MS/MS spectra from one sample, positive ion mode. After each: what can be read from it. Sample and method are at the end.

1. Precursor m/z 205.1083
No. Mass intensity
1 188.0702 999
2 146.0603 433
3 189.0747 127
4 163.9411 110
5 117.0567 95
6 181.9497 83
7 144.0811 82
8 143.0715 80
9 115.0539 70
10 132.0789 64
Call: Ion formula probably C10H13N4O+. This ion alone may not settle the call. Elutes at 0.8 min.

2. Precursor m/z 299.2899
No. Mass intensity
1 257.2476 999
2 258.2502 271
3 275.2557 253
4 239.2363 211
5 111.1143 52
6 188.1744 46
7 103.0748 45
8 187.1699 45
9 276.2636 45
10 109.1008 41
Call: Ion formula probably C19H39O2+. Elutes at 1.2 min.
Annotated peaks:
- m/z 103.0748 C5H11O2+
- m/z 109.1008 C8H13+
- m/z 187.1699 C11H23O2+
- m/z 239.2363 C16H31O+ loss of C3H8O
- m/z 257.2476 C16H33O2+ loss of C3H6
Structure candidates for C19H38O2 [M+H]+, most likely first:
- Isopropyl palmitate, CCCCCCCCCCCCCCCC(=O)OC(C)C 0.19
- Methyl stearate, CCCCCCCCCCCCCCCCCC(=O)OC 0.04
- other 0.77

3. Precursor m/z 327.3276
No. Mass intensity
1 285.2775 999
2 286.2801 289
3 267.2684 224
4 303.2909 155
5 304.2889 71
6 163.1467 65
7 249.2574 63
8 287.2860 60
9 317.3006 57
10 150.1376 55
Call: Ion formula probably C21H43O2+. This scan alone may not settle the call. Elutes at 1.4 min.
Annotated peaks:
- m/z 163.1467 C12H19+
- m/z 249.2574 C18H33+ loss of C3H10O2
- m/z 267.2684 C18H35O+ loss of C3H8O
- m/z 285.2775 C18H37O2+ loss of C3H6
Structure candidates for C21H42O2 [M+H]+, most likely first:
- propan-2-yl octadecanoate, CCCCCCCCCCCCCCCCCC(=O)OC(C)C 0.07
- propyl octadecanoate, CCCCCCCCCCCCCCCCCC(=O)OCCC 0.03
- other 0.90

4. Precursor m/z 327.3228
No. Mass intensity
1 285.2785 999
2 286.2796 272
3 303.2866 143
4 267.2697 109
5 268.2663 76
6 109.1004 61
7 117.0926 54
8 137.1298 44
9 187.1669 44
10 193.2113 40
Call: Ion formula probably C21H43O2+. This scan alone may not settle the call. Elutes at 1.4 min.
Annotated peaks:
- m/z 109.1004 C8H13+
- m/z 137.1298 C10H17+
- m/z 187.1669 C11H23O2+
- m/z 267.2697 C18H35O+ loss of C3H8O
- m/z 285.2785 C18H37O2+ loss of C3H6
Structure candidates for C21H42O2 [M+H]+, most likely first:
- propan-2-yl octadecanoate, CCCCCCCCCCCCCCCCCC(=O)OC(C)C 0.07
- propyl octadecanoate, CCCCCCCCCCCCCCCCCC(=O)OCCC 0.03
- other 0.90

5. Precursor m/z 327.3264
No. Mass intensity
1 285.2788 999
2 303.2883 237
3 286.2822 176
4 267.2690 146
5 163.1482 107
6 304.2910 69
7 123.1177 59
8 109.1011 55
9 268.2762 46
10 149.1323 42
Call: Ion formula probably C21H43O2+. This scan alone may not settle the call. Elutes at 1.7 min.
Annotated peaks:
- m/z 109.1011 C8H13+
- m/z 123.1177 C9H15+
- m/z 149.1323 C11H17+
- m/z 163.1482 C12H19+
- m/z 267.2690 C18H35O+ loss of C3H8O
- m/z 285.2788 C18H37O2+ loss of C3H6

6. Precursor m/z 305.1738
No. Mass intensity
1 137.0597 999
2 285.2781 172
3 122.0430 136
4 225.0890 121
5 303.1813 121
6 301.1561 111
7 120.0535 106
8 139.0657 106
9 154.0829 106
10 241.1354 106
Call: Ion formula probably C18H25O4+. This scan alone may not settle the call. Elutes at 2.2 min.

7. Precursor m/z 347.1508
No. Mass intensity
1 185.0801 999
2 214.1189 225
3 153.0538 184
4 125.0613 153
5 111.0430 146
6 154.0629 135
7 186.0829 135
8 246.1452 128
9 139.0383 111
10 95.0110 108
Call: Ion formula probably C19H23O6+. This scan alone may not settle the call. Elutes at 2.3 min.
Annotated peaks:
- m/z 95.0110 C5H3O2+
- m/z 111.0430 C6H7O2+
- m/z 139.0383 C7H7O3+
- m/z 153.0538 C8H9O3+
- m/z 185.0801 C9H13O4+

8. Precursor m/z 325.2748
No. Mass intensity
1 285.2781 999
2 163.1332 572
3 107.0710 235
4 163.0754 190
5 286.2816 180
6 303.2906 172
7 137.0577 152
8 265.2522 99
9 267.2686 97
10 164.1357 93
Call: Ion formula probably C20H37O3+. This spectrum alone may not be enough to confirm it. Elutes at 2.9 min.
Annotated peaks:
- m/z 107.0710 C4H11O3+
- m/z 137.0577 C8H9O2+
- m/z 163.1332 C8H19O3+
- m/z 265.2522 C18H33O+ loss of C2H4O2
- m/z 267.2686 C18H35O+ loss of C2H2O2

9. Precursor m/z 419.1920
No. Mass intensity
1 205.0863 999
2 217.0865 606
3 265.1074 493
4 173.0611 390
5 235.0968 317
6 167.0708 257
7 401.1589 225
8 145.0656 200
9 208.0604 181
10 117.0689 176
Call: Reads as metal adduct ion. Elutes at 3.1 min.

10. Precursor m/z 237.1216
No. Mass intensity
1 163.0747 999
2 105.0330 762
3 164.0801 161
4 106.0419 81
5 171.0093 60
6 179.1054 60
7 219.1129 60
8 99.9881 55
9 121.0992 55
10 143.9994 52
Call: Ion C12H17N2O3+, likely [M+H]+ of C12H16N2O3; structure open. Elutes at 4.0 min.
Annotated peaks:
- m/z 105.0330 C7H5O+
- m/z 121.0992 C9H13+
- m/z 163.0747 C10H11O2+ loss of C2H6N2O
- m/z 179.1054 C11H15O2+ loss of CH2N2O
- m/z 219.1129 C12H15N2O2+ loss of H2O

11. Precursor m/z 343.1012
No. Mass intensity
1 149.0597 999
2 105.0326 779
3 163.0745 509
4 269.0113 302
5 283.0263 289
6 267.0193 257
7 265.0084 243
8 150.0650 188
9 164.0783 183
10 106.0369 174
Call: Likely calcium adduct ion: CaC18H23O2S+. Elutes at 5.4 min.

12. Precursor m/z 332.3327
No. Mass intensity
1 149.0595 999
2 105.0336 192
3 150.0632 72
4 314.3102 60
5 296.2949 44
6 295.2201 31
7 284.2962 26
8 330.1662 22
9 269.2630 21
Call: Ion formula probably C23H42N+. Much of the strong signal is not assigned to this ion. Elutes at 5.4 min.

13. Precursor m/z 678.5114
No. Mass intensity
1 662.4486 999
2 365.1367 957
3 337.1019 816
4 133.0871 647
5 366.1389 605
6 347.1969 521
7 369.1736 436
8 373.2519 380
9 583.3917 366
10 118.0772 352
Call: Ion formula probably C36H73NO8P+. This scan alone may not settle the call. Elutes at 6.5 min.

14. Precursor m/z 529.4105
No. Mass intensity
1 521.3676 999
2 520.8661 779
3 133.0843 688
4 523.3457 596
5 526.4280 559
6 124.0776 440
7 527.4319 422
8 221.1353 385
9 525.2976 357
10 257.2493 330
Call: Ion formula probably C30H57O7+. This ion alone may not settle the call. Elutes at 6.5 min.

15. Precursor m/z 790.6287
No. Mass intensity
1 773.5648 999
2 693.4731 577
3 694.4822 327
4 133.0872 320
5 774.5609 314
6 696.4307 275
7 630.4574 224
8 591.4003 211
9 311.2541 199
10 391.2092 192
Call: Ion formula probably C44H89NO8P+. This scan alone may not settle the call. Elutes at 6.7 min.

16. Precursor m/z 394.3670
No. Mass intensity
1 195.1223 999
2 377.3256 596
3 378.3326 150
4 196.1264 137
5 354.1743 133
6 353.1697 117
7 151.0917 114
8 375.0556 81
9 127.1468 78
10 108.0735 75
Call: Ion formula probably C23H49NNaO2+. This ion alone may not settle the call. Elutes at 6.9 min.

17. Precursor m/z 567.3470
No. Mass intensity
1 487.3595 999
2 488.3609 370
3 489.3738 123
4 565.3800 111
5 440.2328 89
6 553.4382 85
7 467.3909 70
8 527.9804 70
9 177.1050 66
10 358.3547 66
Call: Ion formula probably C29H52NaO9+. This ion alone may not settle the call. Elutes at 7.0 min.

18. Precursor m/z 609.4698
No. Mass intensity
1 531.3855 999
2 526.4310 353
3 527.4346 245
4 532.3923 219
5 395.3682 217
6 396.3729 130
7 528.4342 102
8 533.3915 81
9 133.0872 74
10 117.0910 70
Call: Ion formula probably C34H66NaO7+. This ion alone may not settle the call. Elutes at 7.1 min.

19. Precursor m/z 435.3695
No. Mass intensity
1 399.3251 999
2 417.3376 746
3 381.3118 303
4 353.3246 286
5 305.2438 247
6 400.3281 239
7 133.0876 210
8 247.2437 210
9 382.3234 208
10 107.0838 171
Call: Ion formula probably C24H51O6+. This scan alone may not settle the call. Much of the strong signal is not assigned to this ion. Elutes at 7.2 min.

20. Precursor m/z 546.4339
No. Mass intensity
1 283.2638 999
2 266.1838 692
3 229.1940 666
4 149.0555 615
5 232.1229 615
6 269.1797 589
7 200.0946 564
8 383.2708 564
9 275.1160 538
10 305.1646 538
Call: Ion formula probably C30H60NO7+. This scan alone may not settle the call. Elutes at 7.4 min.

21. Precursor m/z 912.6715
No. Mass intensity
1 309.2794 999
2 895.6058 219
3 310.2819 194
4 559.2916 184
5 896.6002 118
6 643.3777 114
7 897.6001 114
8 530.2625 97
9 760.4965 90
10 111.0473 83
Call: Ion formula probably C49H96NNaO10P+. This ion alone may not settle the call. Elutes at 7.5 min.
Annotated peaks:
- m/z 309.2794 C20H37O2+
- m/z 559.2916 C26H49NaO9P+
- m/z 760.4965 C38H76NNaO10P+

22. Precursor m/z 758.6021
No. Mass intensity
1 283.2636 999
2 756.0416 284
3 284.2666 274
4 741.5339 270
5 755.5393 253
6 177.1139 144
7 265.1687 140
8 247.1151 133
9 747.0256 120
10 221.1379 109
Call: Ion formula probably C43H85NO7P+. This scan alone may not settle the call. Elutes at 7.5 min.

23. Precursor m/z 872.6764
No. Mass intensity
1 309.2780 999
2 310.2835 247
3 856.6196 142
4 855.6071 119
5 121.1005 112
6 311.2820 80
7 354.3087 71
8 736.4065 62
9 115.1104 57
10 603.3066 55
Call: Ion formula probably C49H95NO9P+. This ion alone may not settle the call. Elutes at 7.6 min.
Annotated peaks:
- m/z 115.1104 C7H15O+
- m/z 121.1005 C9H13+
- m/z 309.2780 C20H37O2+

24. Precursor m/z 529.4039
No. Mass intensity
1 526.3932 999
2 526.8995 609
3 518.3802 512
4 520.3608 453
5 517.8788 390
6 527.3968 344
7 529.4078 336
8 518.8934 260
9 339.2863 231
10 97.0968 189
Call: Ion formula probably C28H58NaO7+. This ion alone may not settle the call. Much of the strong signal is not assigned to this ion. Elutes at 7.9 min.

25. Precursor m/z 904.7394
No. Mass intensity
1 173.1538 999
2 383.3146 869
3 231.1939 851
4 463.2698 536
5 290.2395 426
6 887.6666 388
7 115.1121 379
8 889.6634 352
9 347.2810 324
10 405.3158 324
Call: Ion formula probably C58H98NO6+. Elutes at 7.9 min.
Annotated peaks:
- m/z 115.1121 C7H15O+
- m/z 173.1538 C10H21O2+
- m/z 231.1939 C13H27O3+
- m/z 383.3146 C23H43O4+

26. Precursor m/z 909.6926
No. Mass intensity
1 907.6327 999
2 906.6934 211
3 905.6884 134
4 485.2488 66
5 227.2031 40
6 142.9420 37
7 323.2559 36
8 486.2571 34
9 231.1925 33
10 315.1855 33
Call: Ion formula probably C58H94NaO6+. This ion alone may not settle the call. Much of the strong signal is not assigned to this ion. Elutes at 7.9 min.

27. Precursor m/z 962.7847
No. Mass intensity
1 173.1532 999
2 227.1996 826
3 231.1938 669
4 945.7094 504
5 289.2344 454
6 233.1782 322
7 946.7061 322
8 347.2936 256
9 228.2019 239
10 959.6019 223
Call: Ion formula probably C54H108NO12+. This ion alone may not settle the call. Elutes at 8.1 min.
Annotated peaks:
- m/z 173.1532 C10H21O2+
- m/z 227.1996 C14H27O2+
- m/z 231.1938 C13H27O3+
- m/z 289.2344 C16H33O4+
- m/z 347.2936 C23H39O2+

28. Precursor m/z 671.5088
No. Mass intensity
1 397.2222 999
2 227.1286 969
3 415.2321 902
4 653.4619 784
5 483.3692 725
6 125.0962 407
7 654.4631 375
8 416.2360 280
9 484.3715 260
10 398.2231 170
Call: Ion formula probably C38H71O9+. Elutes at 8.3 min.
Annotated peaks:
- m/z 125.0962 C8H13O+
- m/z 227.1286 C12H19O4+
- m/z 415.2321 C21H35O8+
- m/z 483.3692 C28H51O6+

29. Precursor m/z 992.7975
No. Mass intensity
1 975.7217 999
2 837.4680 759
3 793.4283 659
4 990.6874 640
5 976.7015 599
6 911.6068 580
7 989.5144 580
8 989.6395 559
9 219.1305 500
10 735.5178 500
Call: Ion formula probably C61H111KNO6+. This ion alone may not settle the call. Elutes at 8.4 min.

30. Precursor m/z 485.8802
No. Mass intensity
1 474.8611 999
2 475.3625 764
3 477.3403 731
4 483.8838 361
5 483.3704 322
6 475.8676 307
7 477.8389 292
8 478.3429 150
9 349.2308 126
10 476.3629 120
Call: Reads as metal adduct ion. Elutes at 8.4 min.

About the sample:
Organism or sample type: Homo sapiens
Mass spectrometer: maXis
Material: skin swab
Title: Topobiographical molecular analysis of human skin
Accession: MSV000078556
